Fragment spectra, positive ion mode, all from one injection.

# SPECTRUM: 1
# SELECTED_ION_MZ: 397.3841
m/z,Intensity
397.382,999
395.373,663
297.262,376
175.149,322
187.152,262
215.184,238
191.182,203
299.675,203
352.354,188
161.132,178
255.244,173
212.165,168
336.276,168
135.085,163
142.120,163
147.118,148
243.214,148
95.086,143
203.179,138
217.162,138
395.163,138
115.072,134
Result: Best ion formula, uncertain: C29H49+. A better scan would help confirm this. Retention time: 7.1 min.

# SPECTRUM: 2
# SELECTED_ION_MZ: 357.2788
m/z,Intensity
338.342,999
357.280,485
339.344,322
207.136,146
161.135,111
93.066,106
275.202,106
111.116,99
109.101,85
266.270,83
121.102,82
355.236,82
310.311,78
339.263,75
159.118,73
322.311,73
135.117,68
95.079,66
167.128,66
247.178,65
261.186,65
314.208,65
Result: Best ion formula, uncertain: C24H37O2+. Much of the strong signal is not assigned to this ion. Retention time: 7.1 min.

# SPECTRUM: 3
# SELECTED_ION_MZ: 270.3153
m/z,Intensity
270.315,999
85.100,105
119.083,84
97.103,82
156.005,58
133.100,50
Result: Ion formula C18H40N+; adduct and structure open. Retention time: 7.1 min.

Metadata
Species: Homo sapiens
Acquired on: maXis
Study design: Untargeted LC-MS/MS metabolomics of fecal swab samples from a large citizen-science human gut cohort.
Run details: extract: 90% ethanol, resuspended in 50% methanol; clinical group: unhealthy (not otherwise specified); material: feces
Study: AmericanGut3K dataset
